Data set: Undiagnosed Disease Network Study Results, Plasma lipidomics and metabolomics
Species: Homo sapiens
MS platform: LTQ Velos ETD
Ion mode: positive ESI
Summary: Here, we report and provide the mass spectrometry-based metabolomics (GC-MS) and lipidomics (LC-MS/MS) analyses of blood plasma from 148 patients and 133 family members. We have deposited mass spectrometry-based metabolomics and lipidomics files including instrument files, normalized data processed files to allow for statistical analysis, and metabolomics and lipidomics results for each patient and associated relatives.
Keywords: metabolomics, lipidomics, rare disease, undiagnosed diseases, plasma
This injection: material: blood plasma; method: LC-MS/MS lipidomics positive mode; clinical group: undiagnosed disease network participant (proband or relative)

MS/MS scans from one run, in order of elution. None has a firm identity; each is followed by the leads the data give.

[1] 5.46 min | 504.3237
375.172:100[C21H28O4P+] 431.235:57[C25H36O4P+ loss of C4H11N] 448.174:19 487.297:15[C29H44O4P+ loss of NH3] 217.099:13[C10H18O3P+] 319.110:7[C17H20O4P+] 184.074:6[C5H15NO4P+] 218.102:6 354.191:5 447.168:4
Interpretation: Tentative composition C29H47NO4P+. Estimated probability 0.59.
Candidates for C29H43O4P [M+NH4]+, with the chance of each: CC(C)(C)c1cc2c(c(C(C)(C)C)c1)OP(=O)(O)Oc1c(cc(C(C)(C)C)cc1C(C)(C)C)C2 0.47; something else 0.53

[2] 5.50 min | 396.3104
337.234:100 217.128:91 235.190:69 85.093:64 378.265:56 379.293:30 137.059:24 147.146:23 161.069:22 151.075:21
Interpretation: Tentative composition C23H42NO4+. Much of the strong signal is not assigned to this ion.

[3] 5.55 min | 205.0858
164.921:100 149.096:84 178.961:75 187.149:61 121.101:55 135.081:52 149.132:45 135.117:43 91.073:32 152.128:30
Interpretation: Tentative composition C12H13O3+. A better scan would help confirm this.

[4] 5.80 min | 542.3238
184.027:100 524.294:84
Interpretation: The ion is C28H49NO7P+. A better scan would help confirm this.

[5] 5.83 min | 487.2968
375.172:100[C21H28O4P+] 319.110:18[C17H20O4P+] 431.235:15[C25H36O4P+ loss of C4H8]
Interpretation: [M+H]+ of C29H43O4P; best candidate, uncertain: CC(C)(C)c1cc2c(c(C(C)(C)C)c1)OP(=O)(O)Oc1c(cc(C(C)(C)C)cc1C(C)(C)C)C2. Likely class: Organic phosphoric acids and derivatives. Estimated probability 0.53.
Candidates for C29H43O4P [M+H]+, with the chance of each: CC(C)(C)c1cc2c(c(C(C)(C)C)c1)OP(=O)(O)Oc1c(cc(C(C)(C)C)cc1C(C)(C)C)C2 0.53; CC(C)(C)c1ccc2c(C(C)(C)C)c1Cc1c(C(C)(C)C)ccc(c1C(C)(C)C)OP(=O)(O)O2 0.04; COP1(=O)Oc2c(cc(C(C)(C)C)cc2C(C)(C)C)-c2cc(C(C)(C)C)cc(C(C)(C)C)c2O1 0.04; CC(C)(C)c1cc2c(c(C(C)(C)C)c1)Cc1c(cc(C(C)(C)C)cc1C(C)(C)C)OP(=O)(O)O2 0.04; something else 0.35

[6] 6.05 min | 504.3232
375.172:100[C21H28O4P+] 431.235:69[C25H36O4P+ loss of C4H11N] 487.297:21[C29H44O4P+ loss of NH3] 319.110:7[C17H20O4P+]
Interpretation: Tentative composition C29H47NO4P+. Estimated probability 0.59.
Candidates for C29H43O4P [M+NH4]+, with the chance of each: CC(C)(C)c1cc2c(c(C(C)(C)C)c1)OP(=O)(O)Oc1c(cc(C(C)(C)C)cc1C(C)(C)C)C2 0.47; something else 0.53

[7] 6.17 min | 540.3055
481.233:100[C23H39NaO7P+ loss of C3H9N] 104.107:41[C5H14NO+] 540.307:21[precursor] 146.982:6[C2H5NaO4P+]
Interpretation: Likely formula C26H48NO7P ([M+Na]+, ion C26H48NNaO7P+). Likely class: Glycerophospholipids. Estimated probability 0.80.

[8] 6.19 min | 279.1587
149.023:100[C8H5O3+] 95.085:13[C7H11+] 109.101:9[C8H13+] 137.133:6[C10H17+] 123.116:6[C9H15+] 261.222:3 93.070:3 121.101:3 240.100:3 236.238:3
Interpretation: Likely formula C16H22O4 ([M+H]+, ion C16H23O4+). Likely class: Benzene and substituted derivatives. Estimated probability 0.95.
Candidates for C16H22O4 [M+H]+, with the chance of each: Dibutyl phthalate, CCCCOC(=O)c1ccccc1C(=O)OCCCC 0.30; Diisobutyl phthalate, CC(C)COC(=O)c1ccccc1C(=O)OCC(C)C 0.07; MEHP, CCCCC(CC)COC(=O)c1ccccc1C(=O)O 0.05; something else 0.58

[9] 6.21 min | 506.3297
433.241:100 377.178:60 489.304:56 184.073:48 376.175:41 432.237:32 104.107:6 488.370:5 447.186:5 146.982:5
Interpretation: Formula candidates: C29H48NO4S+ (score 0.25, explains 52%); C23H49NNaO9+ (score 0.10, explains 52%). Losses from the precursor: NH3 to 489.304. By mass alone: 104.107 C5H14NO+.

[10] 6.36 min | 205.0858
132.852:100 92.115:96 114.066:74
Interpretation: Tentative composition C12H13O3+. A better scan would help confirm this.

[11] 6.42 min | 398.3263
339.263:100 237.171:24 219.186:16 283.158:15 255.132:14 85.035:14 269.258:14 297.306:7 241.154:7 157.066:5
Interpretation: Tentative composition C23H44NO4+. A better scan would help confirm this. Much of the strong signal is not assigned to this ion.

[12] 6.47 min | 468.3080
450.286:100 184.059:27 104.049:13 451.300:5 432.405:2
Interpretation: Tentative composition C22H47NO7P+. A better scan would help confirm this. Much of the strong signal is not assigned to this ion.

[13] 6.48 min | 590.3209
146.982:100[C2H5NaO4P+] 531.249:76[C27H41NaO7P+ loss of C3H9N] 407.256:49 385.274:41[C25H37O3+] 590.323:5[precursor] 104.107:4 133.086:3 291.232:2
Interpretation: Likely the lipid LPC 22:6 (C30H50NO7P, [M+Na]+). Estimated probability 0.76.

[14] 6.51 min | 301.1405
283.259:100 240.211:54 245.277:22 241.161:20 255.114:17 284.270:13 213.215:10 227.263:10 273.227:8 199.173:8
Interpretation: The ion is C16H22NaO4+. This ion alone may not settle the call. Much of the strong signal is not assigned to this ion.

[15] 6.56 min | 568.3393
184.073:100[C5H15NO4P+] 104.107:37[C5H14NO+] 568.340:11[precursor] 550.330:7[C30H49NO6P+ loss of H2O] 146.982:2 125.000:2
Interpretation: Likely the lipid LPC 22:6 (C30H50NO7P, [M+H]+). Estimated probability 0.84.

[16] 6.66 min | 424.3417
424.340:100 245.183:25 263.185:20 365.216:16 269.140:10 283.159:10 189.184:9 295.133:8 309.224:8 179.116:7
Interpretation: Tentative composition C25H46NO4+. A better scan would help confirm this.

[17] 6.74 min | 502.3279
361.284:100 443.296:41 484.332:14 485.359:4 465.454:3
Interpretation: Tentative composition C26H49NO6P+. A better scan would help confirm this.

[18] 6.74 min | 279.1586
149.023:100[C8H5O3+] 95.085:14[C7H11+] 109.101:7[C8H13+] 123.117:6[C9H15+] 240.099:5 184.073:5 137.132:4[C10H17+] 261.219:3 151.147:3 173.134:3
Interpretation: Likely formula C16H22O4 ([M+H]+, ion C16H23O4+). Likely class: Benzene and substituted derivatives. Estimated probability 0.95.
Candidates for C16H22O4 [M+H]+, with the chance of each: Dibutyl phthalate, CCCCOC(=O)c1ccccc1C(=O)OCCCC 0.30; Diisobutyl phthalate, CC(C)COC(=O)c1ccccc1C(=O)OCC(C)C 0.07; MEHP, CCCCC(CC)COC(=O)c1ccccc1C(=O)O 0.05; something else 0.58

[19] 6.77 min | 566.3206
507.248:100[C25H41NaO7P+ loss of C3H9N] 104.107:37[C5H14NO+] 146.982:12[C2H5NaO4P+] 383.256:3 361.274:3 463.222:3
Interpretation: Likely the lipid LPC 20:4 (C28H50NO7P, [M+Na]+). Estimated probability 0.89.

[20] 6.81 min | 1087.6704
184.073:100[C5H15NO4P+] 544.340:66 104.107:54[C5H14NO+] 526.330:15 125.000:4 258.110:3
Interpretation: Tentative composition C56H101N2O14P2+. Estimated probability 0.59.

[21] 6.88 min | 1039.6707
184.073:100[C5H15NO4P+] 520.340:94 104.107:58[C5H14NO+] 502.329:18 521.343:15 258.110:3 185.077:3 125.000:3 503.332:3 337.274:2
Interpretation: Tentative composition C52H101N2O14P2+. Likely class: Glycerophospholipids. Estimated probability 0.84.

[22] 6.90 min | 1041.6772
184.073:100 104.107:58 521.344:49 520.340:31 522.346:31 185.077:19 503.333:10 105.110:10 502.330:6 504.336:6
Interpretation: Tentative composition C52H101N2O14P2+. What was isolated is the M+2 isotope of that ion. Estimated probability 0.76.

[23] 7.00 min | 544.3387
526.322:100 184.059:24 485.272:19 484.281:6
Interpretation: Tentative composition C28H51NO7P+.

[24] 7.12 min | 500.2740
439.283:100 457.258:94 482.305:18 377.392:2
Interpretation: The ion is C23H44NNaO7P+. A better scan would help confirm this.

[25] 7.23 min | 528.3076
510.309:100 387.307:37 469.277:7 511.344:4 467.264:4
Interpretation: The ion is C27H47NO7P+. A better scan would help confirm this. Much of the strong signal is not assigned to this ion.

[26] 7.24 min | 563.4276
339.250:100[C18H36NaO4+] 563.428:24[precursor] 247.167:13[C14H24NaO2+]
Interpretation: Tentative composition C32H60NaO6+. Estimated probability 0.69.

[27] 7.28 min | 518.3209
146.982:100[C2H5NaO4P+] 459.248:95[C21H41NaO7P+ loss of C3H9N] 313.274:72[C19H37O3+] 518.322:20[precursor] 335.256:3
Interpretation: A weak lead: LPC 16:0, C24H50NO7P, [M+Na]+. Estimated probability 0.64.

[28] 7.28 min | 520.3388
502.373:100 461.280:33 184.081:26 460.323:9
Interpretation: Tentative composition C26H51NO7P+. A better scan would help confirm this. Much of the strong signal is not assigned to this ion.

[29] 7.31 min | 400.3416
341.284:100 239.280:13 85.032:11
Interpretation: The ion is C23H46NO4+. Much of the strong signal is not assigned to this ion.

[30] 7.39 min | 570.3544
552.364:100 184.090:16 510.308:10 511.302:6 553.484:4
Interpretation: The ion is C30H53NO7P+. A better scan would help confirm this. Much of the strong signal is not assigned to this ion.
